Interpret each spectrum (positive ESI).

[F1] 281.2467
(83.0848, 51%) C6H11+ (C12H22O2 lost)
(97.1005, 79%) C7H13+ (C11H20O2 lost)
(109.1002, 38%) C8H13+ (C10H20O2 lost)
(111.1178, 42%)
(125.1303, 29%)
(139.1115, 30%) C9H15O+ (C9H18O lost)
(151.1124, 31%)
(245.2249, 51%) C18H29+ (2 H2O lost)
(263.2350, 100%) C18H31O+ (H2O lost)
(264.2365, 33%)
Call: Composition C18H33O2+; not identified further. A better scan would help confirm this. RT 6.0 min.

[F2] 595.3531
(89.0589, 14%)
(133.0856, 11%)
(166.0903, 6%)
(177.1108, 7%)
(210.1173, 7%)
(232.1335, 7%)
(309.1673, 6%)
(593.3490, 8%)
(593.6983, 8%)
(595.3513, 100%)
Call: Low-mass fragments fit 133.0856 C6H13O3+, 89.0589 C4H9O2+. RT 6.1 min.

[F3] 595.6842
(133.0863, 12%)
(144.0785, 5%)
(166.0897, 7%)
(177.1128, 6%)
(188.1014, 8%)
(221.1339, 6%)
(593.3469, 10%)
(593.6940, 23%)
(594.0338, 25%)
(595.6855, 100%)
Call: Low-mass fragments fit 133.0863 C6H13O3+. RT 6.1 min.

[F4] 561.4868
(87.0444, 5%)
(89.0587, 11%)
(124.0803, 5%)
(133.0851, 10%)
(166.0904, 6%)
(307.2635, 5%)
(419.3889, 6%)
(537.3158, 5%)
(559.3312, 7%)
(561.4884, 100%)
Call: Ion formula probably C36H65O4+. RT 6.1 min.

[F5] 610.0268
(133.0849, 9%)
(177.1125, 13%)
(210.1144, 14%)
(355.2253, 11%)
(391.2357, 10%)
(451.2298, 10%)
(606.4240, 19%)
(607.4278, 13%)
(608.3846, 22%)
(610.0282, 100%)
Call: Unassigned. RT 6.1 min.

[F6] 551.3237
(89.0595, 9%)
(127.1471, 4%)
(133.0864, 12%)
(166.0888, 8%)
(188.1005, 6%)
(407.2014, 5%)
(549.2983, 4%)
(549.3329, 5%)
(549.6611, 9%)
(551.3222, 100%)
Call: Low-mass fragments fit 133.0864 C6H13O3+, 127.1471 C9H19+, 89.0595 C4H9O2+. RT 6.1 min.

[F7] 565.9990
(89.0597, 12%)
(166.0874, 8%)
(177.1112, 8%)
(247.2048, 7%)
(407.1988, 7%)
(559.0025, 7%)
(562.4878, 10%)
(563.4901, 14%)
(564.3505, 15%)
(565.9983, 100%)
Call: Low-mass fragments fit 89.0597 C4H9O2+. RT 6.1 min.

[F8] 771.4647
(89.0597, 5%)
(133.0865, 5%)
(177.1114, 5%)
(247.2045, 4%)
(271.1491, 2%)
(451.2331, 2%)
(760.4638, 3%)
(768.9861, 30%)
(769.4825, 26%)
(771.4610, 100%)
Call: Low-mass fragments fit 89.0597 C4H9O2+. RT 6.1 min.

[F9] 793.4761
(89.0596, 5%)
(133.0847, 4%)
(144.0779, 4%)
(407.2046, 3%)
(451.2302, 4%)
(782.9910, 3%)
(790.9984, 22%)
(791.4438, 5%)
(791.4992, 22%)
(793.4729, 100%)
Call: Low-mass fragments fit 89.0596 C4H9O2+. RT 6.1 min.

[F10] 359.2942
(109.1005, 16%) C8H13+
(135.1153, 25%)
(149.1325, 30%) C11H17+
(163.0746, 18%) C10H11O2+ (C14H28 lost)
(177.1644, 16%)
(195.1373, 17%) C12H19O2+ (C12H20 lost)
(249.1830, 15%) C16H25O2+ (C8H14 lost)
(323.2746, 24%)
(341.2835, 17%) C24H37O+ (H2O lost)
(359.2957, 100%) C24H39O2+ precursor
Call: Tentatively Lithocholic acid, CC(CCC(=O)O)C1CCC2C3CCC4CC(O)CCC4(C)C3CCC12C (C24H40O3, [M+H-H2O]+). Class: Steroids and steroid derivatives. RT 6.1 min.
Possible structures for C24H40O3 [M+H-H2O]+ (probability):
Lithocholic acid, CC(CCC(=O)O)C1CCC2C3CCC4CC(O)CCC4(C)C3CCC12C (0.51)
CC(CCC(=O)O)C1CCC2C3CCC4(O)CCCCC4(C)C3CCC12C (0.04)
CC(CCC(=O)O)C1CCC2C3CCC4CCCC(O)C4(C)C3CCC12C (0.04)
not listed (0.41)

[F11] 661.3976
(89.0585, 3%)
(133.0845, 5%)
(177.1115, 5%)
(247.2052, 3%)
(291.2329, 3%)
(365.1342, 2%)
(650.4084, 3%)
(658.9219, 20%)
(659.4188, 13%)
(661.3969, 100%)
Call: Ion formula probably C30H61O15+. RT 6.2 min.

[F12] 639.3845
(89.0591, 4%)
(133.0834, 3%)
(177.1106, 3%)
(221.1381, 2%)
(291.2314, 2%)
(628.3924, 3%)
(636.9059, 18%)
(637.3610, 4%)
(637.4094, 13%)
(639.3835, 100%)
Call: Low-mass fragments fit 89.0591 C4H9O2+. RT 6.2 min.

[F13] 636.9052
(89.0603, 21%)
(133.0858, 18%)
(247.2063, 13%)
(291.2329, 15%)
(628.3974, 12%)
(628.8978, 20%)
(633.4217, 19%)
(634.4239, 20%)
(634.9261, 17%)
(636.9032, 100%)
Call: Low-mass fragments fit 133.0858 C6H13O3+, 89.0603 C4H9O2+. RT 6.2 min.

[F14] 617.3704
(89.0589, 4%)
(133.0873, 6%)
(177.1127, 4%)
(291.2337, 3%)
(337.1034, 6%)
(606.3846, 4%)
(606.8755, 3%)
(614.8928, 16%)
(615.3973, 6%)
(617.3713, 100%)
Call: Low-mass fragments fit 89.0589 C4H9O2+. RT 6.2 min.

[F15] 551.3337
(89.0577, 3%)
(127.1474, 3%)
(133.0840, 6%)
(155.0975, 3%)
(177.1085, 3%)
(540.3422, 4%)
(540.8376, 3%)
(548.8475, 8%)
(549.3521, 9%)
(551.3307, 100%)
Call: Ion formula probably C32H48NaO6+. RT 6.2 min.

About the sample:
Organism or sample type: Homo sapiens
Mass spectrometer: maXis
Preparation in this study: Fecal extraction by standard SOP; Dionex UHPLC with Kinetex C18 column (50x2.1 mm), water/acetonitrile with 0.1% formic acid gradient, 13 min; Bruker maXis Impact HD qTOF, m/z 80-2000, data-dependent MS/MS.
Sample: material: feces
Data set: Danone fermentation study
MassIVE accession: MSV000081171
